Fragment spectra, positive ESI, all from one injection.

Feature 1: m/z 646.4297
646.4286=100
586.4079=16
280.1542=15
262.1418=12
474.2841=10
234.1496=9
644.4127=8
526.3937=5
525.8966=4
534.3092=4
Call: Tentative composition C35H61NNaO8+. tR 9.8 min.

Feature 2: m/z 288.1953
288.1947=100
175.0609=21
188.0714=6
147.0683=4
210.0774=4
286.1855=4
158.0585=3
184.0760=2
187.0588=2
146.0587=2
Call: The ion is C18H26NO2+. A better scan would help confirm this. tR 9.0 min.

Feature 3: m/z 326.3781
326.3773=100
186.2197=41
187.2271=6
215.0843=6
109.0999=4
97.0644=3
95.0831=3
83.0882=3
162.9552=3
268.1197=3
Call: The ion is C22H48N+. A better scan would help confirm this. tR 8.8 min.

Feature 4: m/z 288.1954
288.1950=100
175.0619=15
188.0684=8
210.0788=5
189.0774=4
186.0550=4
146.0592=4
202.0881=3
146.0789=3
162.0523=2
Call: The ion is C18H26NO2+. tR 9.5 min.

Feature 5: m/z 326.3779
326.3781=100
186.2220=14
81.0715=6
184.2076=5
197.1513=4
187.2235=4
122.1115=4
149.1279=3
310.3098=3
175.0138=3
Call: Tentative composition C22H48N+. tR 8.7 min.

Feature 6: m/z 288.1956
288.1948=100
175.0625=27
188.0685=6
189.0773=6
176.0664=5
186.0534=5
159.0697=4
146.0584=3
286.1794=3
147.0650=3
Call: The ion is C18H26NO2+. A better scan would help confirm this. tR 8.9 min.

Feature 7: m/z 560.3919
560.3921=100 "C31H55NNaO6+ (precursor)"
236.1272=22 "C13H18NO3+"
500.3727=21 "C31H50NO4+ loss of H5NaO2"
388.2452=13 "C21H35NNaO4+ loss of C10H20O2"
448.2667=11 "C23H39NNaO6+ loss of C8H16"
501.3739=8
558.3780=7
197.0805=6 "C10H13O4+"
254.1384=5 "C13H20NO4+"
305.1701=5 "C16H26NaO4+"
Call: C31H55NNaO6+; most likely C31H55NO6 as [M+Na]+. No structure assigned. tR 9.8 min.

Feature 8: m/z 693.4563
693.4540=100 "C37H66NaO10+ (precursor)"
505.3518=16 "C30H49O6+ loss of C7H17NaO4"
211.0928=8 "C9H16NaO4+"
437.2157=7
506.3530=4
227.1281=2 "C12H19O4+"
483.3667=2 "C28H51O6+"
125.0953=2 "C8H13O+"
691.4622=1
367.0902=1
Call: Tentative composition C37H66NaO10+. tR 9.7 min.

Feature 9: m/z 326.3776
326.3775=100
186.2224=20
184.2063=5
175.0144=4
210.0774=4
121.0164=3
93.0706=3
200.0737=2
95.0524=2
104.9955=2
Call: Tentative composition C22H48N+. tR 8.9 min.

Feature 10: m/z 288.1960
288.1949=100 "C18H26NO2+ (precursor)"
175.0623=30 "C10H9NO2+•"
210.0799=8
187.0585=6
188.0708=5 "C11H10NO2+ loss of C7H16"
286.1789=3
176.0660=3
186.0561=3
189.0757=3
147.0652=3
Call: The ion is C18H26NO2+. A better scan would help confirm this. tR 9.3 min.

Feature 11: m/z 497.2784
497.2798=100 "C24H41N4O5S+ (precursor)"
441.2176=38
495.3015=18
241.1416=15 "C13H21O4+"
258.1491=12 "C16H20NO2+"
478.4028=11
288.1923=10
240.1421=9
495.4064=8
479.2320=8
Call: Tentative composition C24H41N4O5S+. A better scan would help confirm this. tR 9.8 min.

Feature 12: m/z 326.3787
326.3769=100 "C22H48N+ (precursor)"
186.2205=22 "C12H28N+ loss of C10H20"
187.2238=6
238.1166=3
185.2047=3
188.2249=2
119.0828=2
177.0815=2
284.2954=2
197.0829=2
Call: Likely Didecyl-dimethylammonium, CCCCCCCCCC[N+](C)(C)CCCCCCCCCC or a close isomer (C22H48N, [M]+). Class: Organonitrogen compounds. A better scan would help confirm this. tR 9.6 min.
Candidates for C22H48N [M]+, with the chance of each: Didecyl-dimethylammonium, CCCCCCCCCC[N+](C)(C)CCCCCCCCCC: 86%; not listed: 14%

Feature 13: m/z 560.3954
560.3928=100 "C33H54NO6+ (precursor)"
558.3766=34
500.3743=27 "C31H50NO4+ loss of C2H4O2"
446.2513=20 "C25H36NO6+ loss of C8H18"
236.1289=18
197.0807=16 "C10H13O4+"
448.2665=11 "C25H38NO6+ loss of C8H16"
519.2606=9
305.1748=9 "C18H25O4+"
388.2488=9 "C23H34NO4+ loss of C10H20O2"
Call: Tentative composition C33H54NO6+. A better scan would help confirm this. tR 9.7 min.

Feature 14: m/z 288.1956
288.1953=100 "C18H26NO2+ (precursor)"
175.0625=37 "C10H9NO2+•"
188.0683=11
186.0529=6
210.0790=6
176.0659=5
162.0552=4 "C9H8NO2+ loss of C9H18"
189.0771=3
159.0666=3
187.0600=3
Call: The ion is C18H26NO2+. A better scan would help confirm this. tR 9.6 min.

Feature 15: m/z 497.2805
497.2799=100
441.2134=27 "C20H33N4O5S+ loss of C4H8"
260.1649=22 "C16H22NO2+"
169.2181=15
243.1541=11
242.1556=10 "C13H24NOS+"
495.2732=8
442.2138=7
443.2290=6 "C20H35N4O5S+ loss of C4H6"
135.1067=6
Call: Tentative composition C24H41N4O5S+. A better scan would help confirm this. tR 9.9 min.
Candidates for C24H40N4O5S [M+H]+, with the chance of each: Cc1c(C)c(S(=O)(=O)NC(N)=NCCCC(N)C(=O)OC(C)(C)C)c(C)c2c1OC(C)(C)CC2: 34%; not listed: 66%

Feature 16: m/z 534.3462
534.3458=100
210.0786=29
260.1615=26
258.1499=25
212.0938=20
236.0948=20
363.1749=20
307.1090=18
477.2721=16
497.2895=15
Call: Formula: undetermined. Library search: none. tR 9.4 min.

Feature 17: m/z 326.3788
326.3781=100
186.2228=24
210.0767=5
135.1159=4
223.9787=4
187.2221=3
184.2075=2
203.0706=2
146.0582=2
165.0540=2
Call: The ion is C22H48N+. A better scan would help confirm this. tR 9.3 min.

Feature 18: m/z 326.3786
326.3782=100 "C22H48N+ (precursor)"
186.2216=25 "C12H28N+ loss of C10H20"
185.8878=3
122.1081=3
172.0477=2
58.0659=2 "C3H8N+"
197.0740=2
210.0759=2
177.1276=2
196.9701=2
Call: Tentatively Didecyl-dimethylammonium, CCCCCCCCCC[N+](C)(C)CCCCCCCCCC or a related isomer (C22H48N, [M]+). tR 9.4 min.
Candidates for C22H48N [M]+, with the chance of each: Didecyl-dimethylammonium, CCCCCCCCCC[N+](C)(C)CCCCCCCCCC: 33%; not listed: 67%

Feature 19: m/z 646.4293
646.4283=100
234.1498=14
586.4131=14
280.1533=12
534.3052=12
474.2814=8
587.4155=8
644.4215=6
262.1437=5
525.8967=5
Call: Tentative composition C35H61NNaO8+. A better scan would help confirm this. tR 9.7 min.

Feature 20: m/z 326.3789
326.3773=100 "C22H48N+ (precursor)"
186.2217=28 "C12H28N+ loss of C10H20"
187.2242=6
287.8555=3
181.0992=2
128.0234=2
183.0641=2
167.0868=2
223.9789=2
245.9616=2
Call: Tentatively Didecyl-dimethylammonium, CCCCCCCCCC[N+](C)(C)CCCCCCCCCC or a related isomer (C22H48N, [M]+). A better scan would help confirm this. tR 9.6 min.
Candidates for C22H48N [M]+, with the chance of each: Didecyl-dimethylammonium, CCCCCCCCCC[N+](C)(C)CCCCCCCCCC: 30%; not listed: 70%

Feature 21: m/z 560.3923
560.3910=100 "C31H55NNaO6+ (precursor)"
500.3703=20 "C29H51NNaO4+ loss of C2H4O2"
236.1270=20 "C13H18NO3+"
388.2455=13 "C21H35NNaO4+ loss of C10H20O2"
448.2654=11 "C23H39NNaO6+ loss of C8H16"
519.2598=7
501.3753=6
558.3770=5
208.1330=4 "C12H18NO2+"
260.1632=4 "C16H22NO2+"
Call: C31H55NNaO6+; most likely C31H55NO6 as [M+Na]+. No structure assigned. tR 9.8 min.

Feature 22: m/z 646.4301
646.4289=100 "C35H61NNaO8+ (precursor)"
586.4066=22 "C33H57NNaO6+ loss of C2H4O2"
644.4174=22
223.0968=14 "C12H15O4+"
234.1472=13 "C14H20NO2+"
280.1543=13 "C15H22NO4+"
534.3096=9
587.4120=9
525.8955=9
474.2846=7
Call: Tentative composition C35H61NNaO8+. A better scan would help confirm this. tR 9.7 min.

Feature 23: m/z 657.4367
323.1850=100 "C18H27O5+"
267.1222=95 "C14H19O5+"
415.1752=29 "C23H27O7+"
471.2380=21 "C27H35O7+ loss of C12H26O"
527.2997=21 "C31H43O7+ loss of C8H18O"
433.1850=19 "C23H29O8+"
324.1886=18
268.1259=13
219.1739=9 "C15H23O+"
149.0600=9 "C9H9O2+"
Call: Tentatively CC(C)(C)c1cc(CCC(=O)OCC(CO)(CO)COC(=O)CCc2cc(C(C)(C)C)c(O)c(C(C)(C)C)c2)cc(C(C)(C)C)c1O (C39H60O8, [M+H]+). Class: Benzene and substituted derivatives. tR 8.5 min.
Candidates for C39H60O8 [M+H]+, with the chance of each: CC(C)(C)c1cc(CCC(=O)OCC(CO)(CO)COC(=O)CCc2cc(C(C)(C)C)c(O)c(C(C)(C)C)c2)cc(C(C)(C)C)c1O: 65%; CC(C)(C)c1cc(CCC(=O)OCC(C)(COC(=O)CCc2cc(C(C)(C)C)c(O)c(C(C)(C)C)c2)C(O)O)cc(C(C)(C)C)c1O: 7%; not listed: 28%

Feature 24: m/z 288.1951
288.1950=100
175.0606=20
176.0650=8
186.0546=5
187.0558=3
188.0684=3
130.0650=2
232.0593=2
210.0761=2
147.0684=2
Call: The ion is C18H26NO2+. A better scan would help confirm this. tR 9.9 min.

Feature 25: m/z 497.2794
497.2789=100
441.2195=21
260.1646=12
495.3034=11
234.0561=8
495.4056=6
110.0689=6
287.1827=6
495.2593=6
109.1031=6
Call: Tentative composition C24H41N4O5S+. A better scan would help confirm this. tR 9.9 min.

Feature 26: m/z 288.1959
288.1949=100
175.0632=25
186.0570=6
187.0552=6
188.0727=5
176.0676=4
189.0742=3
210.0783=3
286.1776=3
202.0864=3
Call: The ion is C18H26NO2+. A better scan would help confirm this. tR 9.2 min.

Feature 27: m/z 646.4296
646.4288=100 "C35H61NNaO8+ (precursor)"
586.4099=17 "C35H56NO6+ loss of H5NaO2"
587.4095=9
280.1537=8 "C15H22NO4+"
262.1440=8 "C15H20NO3+"
644.4156=7
474.2815=6 "C25H41NNaO6+ loss of C10H20O2"
216.1395=4
263.1456=4
526.3837=4 "C31H53NNaO4+ loss of C4H8O4"
Call: Tentative composition C35H61NNaO8+. tR 9.7 min.

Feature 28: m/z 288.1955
288.1950=100 "C18H26NO2+ (precursor)"
175.0622=32 "C10H9NO2+•"
286.1836=5
147.0659=4
187.0562=3
176.0652=3
210.0789=3
146.0591=3 "C9H8NO+ loss of C9H18O"
189.0703=2
188.0655=2
Call: The ion is C18H26NO2+. A better scan would help confirm this. tR 8.6 min.

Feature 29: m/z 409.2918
409.2923=100 "C22H42NaO5+ (precursor)"
211.1302=38 "C10H20NaO3+ loss of C12H22O2"
325.2111=16
300.1997=9
135.0802=7 "C9H11O+"
407.3408=7
186.2194=7
104.9905=7
320.2534=6
147.1140=5
Call: Tentative composition C22H42NaO5+. A better scan would help confirm this. tR 8.6 min.

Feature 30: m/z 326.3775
326.3775=100 "C22H48N+ (precursor)"
186.2205=25 "C12H28N+ loss of C10H20"
184.2055=5 "C12H26N+ loss of C10H22"
187.2251=4
185.1662=3
307.2319=3
229.1055=2
165.0921=2
212.1093=2
210.0747=2
Call: Likely Didecyl-dimethylammonium, CCCCCCCCCC[N+](C)(C)CCCCCCCCCC or a close isomer (C22H48N, [M]+). tR 8.8 min.
Candidates for C22H48N [M]+, with the chance of each: Didecyl-dimethylammonium, CCCCCCCCCC[N+](C)(C)CCCCCCCCCC: 42%; not listed: 58%

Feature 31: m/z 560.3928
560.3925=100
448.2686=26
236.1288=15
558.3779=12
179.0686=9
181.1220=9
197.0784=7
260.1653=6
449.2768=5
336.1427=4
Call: Tentative composition C33H54NO6+. A better scan would help confirm this. tR 9.7 min.

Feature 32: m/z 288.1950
288.1947=100 "C18H26NO2+ (precursor)"
175.0627=37 "C10H9NO2+•"
188.0713=7
186.0546=5
176.0656=3
286.1795=3
187.0564=3
202.0834=3
210.0803=3
189.0706=2
Call: The ion is C18H26NO2+. A better scan would help confirm this. tR 8.6 min.

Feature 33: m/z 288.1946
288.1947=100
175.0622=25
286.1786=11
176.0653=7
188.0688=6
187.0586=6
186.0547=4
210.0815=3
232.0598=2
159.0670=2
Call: The ion is C18H26NO2+. A better scan would help confirm this. tR 9.8 min.

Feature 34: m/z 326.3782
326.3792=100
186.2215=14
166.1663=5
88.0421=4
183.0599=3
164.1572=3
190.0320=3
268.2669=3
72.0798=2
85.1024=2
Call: The ion is C22H48N+. A better scan would help confirm this. tR 9.7 min.

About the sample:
Sample origin: Pseudomonas aeruginosa
Instrument: impact
Time: 72 h
Strain: PAO1
Porcine gastric mucin % w/v: 2
Medium: SDSU artificial sputum medium
Setting: static 24-well plate, 37 C
Data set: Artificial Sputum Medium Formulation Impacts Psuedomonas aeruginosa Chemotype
Keywords: artificial sputum medium, ASM, Biofilm
